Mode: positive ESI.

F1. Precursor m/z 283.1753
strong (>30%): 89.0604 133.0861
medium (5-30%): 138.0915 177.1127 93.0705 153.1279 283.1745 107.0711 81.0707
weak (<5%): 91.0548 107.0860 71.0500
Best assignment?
[M+H]+ of C12H26O7, probably Hexaethylene glycol, OCCOCCOCCOCCOCCOCCO. Estimated probability 0.89. CE 27.5.
Annotated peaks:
- 283.1745: C12H27O7+ precursor
- 177.1127: C8H17O4+ from *CCOCCOCCOCCO
- 153.1279: C10H17O+
- 133.0861: C6H13O3+ from *CCOCCOCCO
- 107.0860: C8H11+
- 107.0711: C4H11O3+ from *OCCOCCO
- 93.0705: C7H9+
- 91.0548: C7H7+
- 89.0604: C4H9O2+ from *CCOCCO
- 81.0707: C6H9+
- 71.0500: C4H7O+
Chance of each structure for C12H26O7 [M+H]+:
- 0.89 Hexaethylene glycol, OCCOCCOCCOCCOCCOCCO
- 0.11 something else

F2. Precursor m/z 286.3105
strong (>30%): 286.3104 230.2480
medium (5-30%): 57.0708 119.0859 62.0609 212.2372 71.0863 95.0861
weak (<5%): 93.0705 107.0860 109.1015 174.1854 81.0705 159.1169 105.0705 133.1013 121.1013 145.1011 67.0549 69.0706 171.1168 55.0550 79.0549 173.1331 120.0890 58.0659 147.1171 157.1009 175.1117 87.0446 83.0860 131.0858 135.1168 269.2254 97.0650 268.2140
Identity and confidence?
Best ion formula, uncertain: C18H40NO+. Estimated probability 0.88. CE 27.5.
Annotated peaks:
- 286.3104: C18H40NO+ precursor
- 230.2480: C14H32NO+ loss of C4H8
- 212.2372: C14H30N+ loss of C4H10O
- 174.1854: C10H24NO+
- 109.1015: C8H13+
- 95.0861: C7H11+
- 83.0860: C6H11+
- 81.0705: C6H9+
- 71.0863: C5H11+
- 69.0706: C5H9+
- 67.0549: C5H7+
- 62.0609: C2H8NO+
- 58.0659: C3H8N+
- 57.0708: C4H9+
- 55.0550: C4H7+

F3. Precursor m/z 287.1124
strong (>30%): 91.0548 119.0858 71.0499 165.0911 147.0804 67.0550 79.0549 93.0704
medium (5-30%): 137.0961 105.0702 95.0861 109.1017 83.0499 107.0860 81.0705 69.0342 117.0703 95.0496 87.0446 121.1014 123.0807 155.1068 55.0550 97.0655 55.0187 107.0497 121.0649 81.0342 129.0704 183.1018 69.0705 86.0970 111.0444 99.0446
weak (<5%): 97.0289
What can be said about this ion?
Likely formula C13H18O7 ([M+H]+, ion C13H19O7+). Estimated probability 0.84. CE 27.5.
Annotated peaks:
- 183.1018: C10H15O3+
- 165.0911: C10H13O2+
- 155.1068: C9H15O2+
- 147.0804: C10H11O+
- 137.0961: C9H13O+
- 129.0704: C10H9+
- 123.0807: C8H11O+
- 121.1014: C9H13+
- 121.0649: C8H9O+
- 119.0858: C9H11+
- 117.0703: C9H9+
- 111.0444: C6H7O2+
- 109.1017: C8H13+
- 107.0860: C8H11+
- 107.0497: C7H7O+
- 105.0702: C8H9+
- 99.0446: C5H7O2+
- 97.0655: C6H9O+
- 97.0289: C5H5O2+
- 95.0861: C7H11+
- 95.0496: C6H7O+
- 93.0704: C7H9+
- 91.0548: C7H7+
- 87.0446: C4H7O2+
- 83.0499: C5H7O+
- 81.0705: C6H9+
- 81.0342: C5H5O+
- 79.0549: C6H7+
- 71.0499: C4H7O+
- 69.0705: C5H9+
- 69.0342: C4H5O+
- 67.0550: C5H7+
- 55.0550: C4H7+
- 55.0187: C3H3O+

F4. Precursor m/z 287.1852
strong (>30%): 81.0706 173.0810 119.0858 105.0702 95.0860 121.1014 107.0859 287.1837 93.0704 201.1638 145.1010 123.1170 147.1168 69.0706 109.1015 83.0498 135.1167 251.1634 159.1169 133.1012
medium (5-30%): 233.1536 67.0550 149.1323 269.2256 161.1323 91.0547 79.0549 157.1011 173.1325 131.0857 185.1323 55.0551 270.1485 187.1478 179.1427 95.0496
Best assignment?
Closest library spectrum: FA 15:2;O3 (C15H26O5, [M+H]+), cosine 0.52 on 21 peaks; too weak to name it. Ranked ion formulas (unconfirmed): C15H27O5+ 0.85. If right, neutral C15H26O5, [M+H]+. Under C15H27O5+: assigned ions: 233.1536 C15H21O2+, 187.1478 C14H19+, 185.1323 C14H17+, 179.1427 C12H19O+, 173.1325 C13H17+, 173.0810 C8H13O4+, 161.1323 C12H17+, 159.1169 C12H15+, 157.1011 C12H13+, 149.1323 C11H17+, 147.1168 C11H15+, 145.1010 C11H13+, 135.1167 C10H15+, 133.1012 C10H13+, 131.0857 C10H11+, 123.1170 C9H15+, 121.1014 C9H13+, 119.0858 C9H11+, 109.1015 C8H13+, 107.0859 C8H11+, 105.0702 C8H9+, 95.0860 C7H11+, 95.0496 C6H7O+, 93.0704 C7H9+, 91.0547 C7H7+, 83.0498 C5H7O+, 81.0706 C6H9+, 79.0549 C6H7+, 69.0706 C5H9+, 67.0550 C5H7+, 55.0551 C4H7+. Mass differences fit 2 H2O to 251.1634, 3 H2O to 233.1536. CE 27.5.

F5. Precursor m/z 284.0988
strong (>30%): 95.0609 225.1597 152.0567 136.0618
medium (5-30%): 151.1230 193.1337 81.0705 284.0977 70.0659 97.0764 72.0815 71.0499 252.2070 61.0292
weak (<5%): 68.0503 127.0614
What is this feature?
Best ion formula, uncertain: C10H14N5O5+. Estimated probability 0.59. CE 27.5.
Annotated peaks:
- 284.0977: C10H14N5O5+ precursor
- 152.0567: C5H6N5O+
- 136.0618: C5H6N5+
- 127.0614: C4H7N4O+
- 97.0764: C5H9N2+
- 95.0609: C5H7N2+
- 81.0705: C6H9+
- 72.0815: C4H10N+
- 71.0499: C4H7O+
- 70.0659: C4H8N+
- 68.0503: C4H6N+
- 61.0292: C2H5O2+
Chance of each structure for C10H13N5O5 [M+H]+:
- 0.04 O=c1[nH]c(NC2OC(CO)C(O)C2O)nc2nc[nH]c12
- 0.04 Nc1nc2c(ncn2CC2OC(O)C(O)C2O)c(=O)[nH]1
- 0.03 Nc1c2ncn(C3OC(CO)C(O)C3O)c2nc[n+]1[O-]
- 0.89 something else

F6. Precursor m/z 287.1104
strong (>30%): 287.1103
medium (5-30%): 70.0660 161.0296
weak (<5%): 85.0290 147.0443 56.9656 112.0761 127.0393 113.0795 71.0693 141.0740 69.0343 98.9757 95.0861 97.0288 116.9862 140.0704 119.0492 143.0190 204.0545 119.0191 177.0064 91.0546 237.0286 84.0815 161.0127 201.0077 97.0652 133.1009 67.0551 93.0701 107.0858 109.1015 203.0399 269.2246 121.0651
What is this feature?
Fragments with one fitting formula: 121.0651 C8H9O+, 112.0761 C6H10NO+, 109.1015 C8H13+, 107.0858 C8H11+, 97.0652 C6H9O+, 97.0288 C5H5O2+, 95.0861 C7H11+, 93.0701 C7H9+, 91.0546 C7H7+, 85.0290 C4H5O2+, 84.0815 C5H10N+, 69.0343 C4H5O+. Commonly read as 91.0546 (benzyl or tropylium), 84.0815 (lysine or pipecolate immonium), though other structures fit. CE 27.5.

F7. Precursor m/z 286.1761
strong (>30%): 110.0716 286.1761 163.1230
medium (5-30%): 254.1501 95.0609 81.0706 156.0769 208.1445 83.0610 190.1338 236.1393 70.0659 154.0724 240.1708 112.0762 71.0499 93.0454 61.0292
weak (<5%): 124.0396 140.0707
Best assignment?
Likely formula C13H23N3O4 ([M+H]+, ion C13H24N3O4+). Likely class: Carboxylic acids and derivatives. Estimated probability 0.80. CE 27.5.
Annotated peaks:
- 286.1761: C13H24N3O4+ precursor
- 254.1501: C12H20N3O3+ loss of CH4O
- 240.1708: C12H22N3O2+ loss of CH2O2
- 236.1393: C12H18N3O2+ loss of CH6O2
- 208.1445: C11H18N3O+ loss of C2H6O3
- 190.1338: C11H16N3+ loss of C2H8O4
- 163.1230: C10H15N2+
- 156.0769: C6H10N3O2+
- 140.0707: C7H10NO2+
- 124.0396: C6H6NO2+
- 110.0716: C5H8N3+
- 95.0609: C5H7N2+
- 93.0454: C5H5N2+
- 83.0610: C4H7N2+
- 81.0706: C6H9+
- 71.0499: C4H7O+
- 70.0659: C4H8N+
- 61.0292: C2H5O2+

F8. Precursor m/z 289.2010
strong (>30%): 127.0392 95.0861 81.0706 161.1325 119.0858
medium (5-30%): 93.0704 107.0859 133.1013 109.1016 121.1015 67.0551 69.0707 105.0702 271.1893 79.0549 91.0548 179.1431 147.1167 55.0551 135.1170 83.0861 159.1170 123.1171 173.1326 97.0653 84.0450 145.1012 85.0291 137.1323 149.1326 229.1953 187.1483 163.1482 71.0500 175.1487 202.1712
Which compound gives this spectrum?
Likely formula C15H28O5 ([M+H]+, ion C15H29O5+). Estimated probability 0.81. CE 27.5.
Annotated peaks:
- 187.1483: C14H19+
- 179.1431: C12H19O+
- 175.1487: C13H19+
- 173.1326: C13H17+
- 163.1482: C12H19+
- 161.1325: C12H17+
- 159.1170: C12H15+
- 149.1326: C11H17+
- 147.1167: C11H15+
- 145.1012: C11H13+
- 137.1323: C10H17+
- 135.1170: C10H15+
- 133.1013: C10H13+
- 127.0392: C6H7O3+
- 123.1171: C9H15+
- 121.1015: C9H13+
- 119.0858: C9H11+
- 109.1016: C8H13+
- 107.0859: C8H11+
- 105.0702: C8H9+
- 97.0653: C6H9O+
- 95.0861: C7H11+
- 93.0704: C7H9+
- 91.0548: C7H7+
- 85.0291: C4H5O2+
- 83.0861: C6H11+
- 81.0706: C6H9+
- 79.0549: C6H7+
- 71.0500: C4H7O+
- 69.0707: C5H9+
- 67.0551: C5H7+
- 55.0551: C4H7+

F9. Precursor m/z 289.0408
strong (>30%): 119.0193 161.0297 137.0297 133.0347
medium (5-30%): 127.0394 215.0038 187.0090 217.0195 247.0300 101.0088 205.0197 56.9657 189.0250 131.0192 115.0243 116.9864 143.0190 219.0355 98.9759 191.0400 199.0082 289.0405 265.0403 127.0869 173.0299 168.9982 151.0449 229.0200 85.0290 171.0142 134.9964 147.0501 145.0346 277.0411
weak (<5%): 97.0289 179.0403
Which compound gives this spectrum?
Mass differences fit C2H2O to 247.0300. Fragments with one fitting formula: 85.0290 C4H5O2+. CE 27.5.

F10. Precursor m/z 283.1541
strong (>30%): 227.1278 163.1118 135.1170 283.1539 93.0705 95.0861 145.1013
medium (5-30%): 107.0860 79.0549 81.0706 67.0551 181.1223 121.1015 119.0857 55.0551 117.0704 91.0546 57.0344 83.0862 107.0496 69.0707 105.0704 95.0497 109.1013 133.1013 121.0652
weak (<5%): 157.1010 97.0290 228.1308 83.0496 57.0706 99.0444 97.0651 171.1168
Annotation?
Likely formula C15H22O5 ([M+H]+, ion C15H23O5+). Estimated probability 0.81. CE 27.5.
Annotated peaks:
- 283.1539: C15H23O5+ precursor
- 227.1278: C12H19O4+ loss of C3H4O
- 181.1223: C11H17O2+
- 171.1168: C13H15+
- 163.1118: C11H15O+
- 157.1010: C12H13+
- 145.1013: C11H13+
- 135.1170: C10H15+
- 133.1013: C10H13+
- 121.1015: C9H13+
- 121.0652: C8H9O+
- 119.0857: C9H11+
- 117.0704: C9H9+
- 109.1013: C8H13+
- 107.0860: C8H11+
- 107.0496: C7H7O+
- 105.0704: C8H9+
- 99.0444: C5H7O2+
- 97.0651: C6H9O+
- 97.0290: C5H5O2+
- 95.0861: C7H11+
- 95.0497: C6H7O+
- 93.0705: C7H9+
- 91.0546: C7H7+
- 83.0862: C6H11+
- 83.0496: C5H7O+
- 81.0706: C6H9+
- 79.0549: C6H7+
- 69.0707: C5H9+
- 67.0551: C5H7+
- 57.0706: C4H9+
- 57.0344: C3H5O+
- 55.0551: C4H7+

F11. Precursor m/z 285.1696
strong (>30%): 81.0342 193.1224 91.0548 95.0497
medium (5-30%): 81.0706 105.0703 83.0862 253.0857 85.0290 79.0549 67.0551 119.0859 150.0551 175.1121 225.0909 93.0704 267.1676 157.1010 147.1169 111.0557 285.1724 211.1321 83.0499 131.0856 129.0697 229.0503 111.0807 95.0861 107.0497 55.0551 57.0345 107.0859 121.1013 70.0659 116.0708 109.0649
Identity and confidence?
Likely formula C15H24O5 ([M+H]+, ion C15H25O5+). Estimated probability 0.70. CE 27.5.
Annotated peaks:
- 285.1724: C15H25O5+ precursor
- 193.1224: C12H17O2+ loss of C3H8O3
- 175.1121: C12H15O+
- 157.1010: C12H13+
- 147.1169: C11H15+
- 131.0856: C10H11+
- 129.0697: C10H9+
- 121.1013: C9H13+
- 119.0859: C9H11+
- 111.0807: C7H11O+
- 109.0649: C7H9O+
- 107.0859: C8H11+
- 107.0497: C7H7O+
- 105.0703: C8H9+
- 95.0861: C7H11+
- 95.0497: C6H7O+
- 93.0704: C7H9+
- 91.0548: C7H7+
- 85.0290: C4H5O2+
- 83.0862: C6H11+
- 83.0499: C5H7O+
- 81.0706: C6H9+
- 81.0342: C5H5O+
- 79.0549: C6H7+
- 67.0551: C5H7+
- 57.0345: C3H5O+
- 55.0551: C4H7+
Chance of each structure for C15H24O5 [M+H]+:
- 0.11 O=C(CCCCCCCc1ccco1)OCC(O)CO (in silico)
- 0.10 CCC=CCC1C(=O)CCC1CC(=O)OCC(O)CO
- 0.79 something else

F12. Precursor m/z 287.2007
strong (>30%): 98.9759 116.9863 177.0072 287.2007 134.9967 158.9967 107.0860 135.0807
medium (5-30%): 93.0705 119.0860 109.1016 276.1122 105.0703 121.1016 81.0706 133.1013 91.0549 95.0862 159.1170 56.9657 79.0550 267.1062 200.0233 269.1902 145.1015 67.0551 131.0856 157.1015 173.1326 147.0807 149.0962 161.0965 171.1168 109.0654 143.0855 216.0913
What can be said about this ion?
The ion is C19H27O2+. Estimated probability 0.93. CE 27.5.
Annotated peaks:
- 287.2007: C19H27O2+ precursor
- 269.1902: C19H25O+ loss of H2O
- 173.1326: C13H17+
- 171.1168: C13H15+
- 161.0965: C11H13O+
- 159.1170: C12H15+
- 157.1015: C12H13+
- 149.0962: C10H13O+
- 147.0807: C10H11O+
- 145.1015: C11H13+
- 143.0855: C11H11+
- 135.0807: C9H11O+
- 133.1013: C10H13+
- 131.0856: C10H11+
- 121.1016: C9H13+
- 119.0860: C9H11+
- 109.1016: C8H13+
- 109.0654: C7H9O+
- 107.0860: C8H11+
- 105.0703: C8H9+
- 95.0862: C7H11+
- 93.0705: C7H9+
- 91.0549: C7H7+
- 81.0706: C6H9+
- 79.0550: C6H7+
- 67.0551: C5H7+
Chance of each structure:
- 0.07 1 androstenedione, CC12CCC3C(CCC4CC(=O)C=CC43C)C1CCC2=O as [M+H]+
- 0.04 CC12CCCC1C1CCC3CC(=O)C=CC3(C)C1C(=O)C2 as [M+H]+
- 0.03 19-Hydroxytestosterone, CC12CCC3C(CCC4=CC(=O)CCC43CO)C1CCC2O as [M+H-H2O]+
- 0.86 something else

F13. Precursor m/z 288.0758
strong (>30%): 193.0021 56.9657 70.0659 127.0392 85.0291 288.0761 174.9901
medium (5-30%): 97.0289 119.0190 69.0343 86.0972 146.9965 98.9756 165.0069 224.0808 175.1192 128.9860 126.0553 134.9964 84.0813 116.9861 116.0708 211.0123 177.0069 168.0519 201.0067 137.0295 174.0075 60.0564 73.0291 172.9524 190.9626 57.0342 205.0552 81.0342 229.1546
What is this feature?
Fragments with one fitting formula: 127.0392 C6H7O3+, 126.0553 C6H8NO2+, 116.0708 C5H10NO2+, 97.0289 C5H5O2+, 86.0972 C5H12N+, 85.0291 C4H5O2+, 84.0813 C5H10N+, 81.0342 C5H5O+, 73.0291 C3H5O2+, 69.0343 C4H5O+, 57.0342 C3H5O+. Commonly read as 86.0972 (leucine or isoleucine immonium), 84.0813 (lysine or pipecolate immonium), though other structures fit. CE 27.5.

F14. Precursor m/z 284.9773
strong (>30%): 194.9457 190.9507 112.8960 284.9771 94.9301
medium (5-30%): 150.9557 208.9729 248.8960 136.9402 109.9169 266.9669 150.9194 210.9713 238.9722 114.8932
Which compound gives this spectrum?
Likely inorganic or metal-containing ion. Estimated probability 0.80. CE 27.5.

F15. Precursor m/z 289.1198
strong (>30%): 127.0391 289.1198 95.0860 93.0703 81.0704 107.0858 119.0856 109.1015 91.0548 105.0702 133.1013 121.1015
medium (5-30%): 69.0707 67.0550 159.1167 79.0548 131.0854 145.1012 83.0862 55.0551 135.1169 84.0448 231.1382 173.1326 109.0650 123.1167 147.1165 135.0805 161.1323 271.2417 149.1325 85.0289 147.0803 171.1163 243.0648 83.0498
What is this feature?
Best ion formula, uncertain: C15H22KO3+. Estimated probability 0.90. CE 27.5.
Annotated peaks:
- 289.1198: C15H22KO3+ precursor
- 231.1382: C15H19O2+ loss of H3KO
- 173.1326: C13H17+
- 171.1163: C13H15+
- 161.1323: C12H17+
- 159.1167: C12H15+
- 149.1325: C11H17+
- 147.1165: C11H15+
- 147.0803: C10H11O+
- 145.1012: C11H13+
- 135.1169: C10H15+
- 135.0805: C9H11O+
- 133.1013: C10H13+
- 131.0854: C10H11+
- 127.0391: C6H7O3+
- 123.1167: C9H15+
- 121.1015: C9H13+
- 119.0856: C9H11+
- 109.1015: C8H13+
- 109.0650: C7H9O+
- 107.0858: C8H11+
- 105.0702: C8H9+
- 95.0860: C7H11+
- 93.0703: C7H9+
- 91.0548: C7H7+
- 85.0289: C4H5O2+
- 83.0862: C6H11+
- 83.0498: C5H7O+
- 81.0704: C6H9+
- 79.0548: C6H7+
- 69.0707: C5H9+
- 67.0550: C5H7+
- 55.0551: C4H7+

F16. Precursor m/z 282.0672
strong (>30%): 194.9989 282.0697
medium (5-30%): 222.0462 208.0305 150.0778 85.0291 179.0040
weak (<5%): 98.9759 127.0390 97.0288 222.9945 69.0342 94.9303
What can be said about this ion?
Mass differences fit C2H4O2 to 222.0462. Fragments with one fitting formula: 150.0778 C6H8N5+. CE 27.5.

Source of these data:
Study organism: Solidago canadensis
Acquired on: Q Exactive
Project: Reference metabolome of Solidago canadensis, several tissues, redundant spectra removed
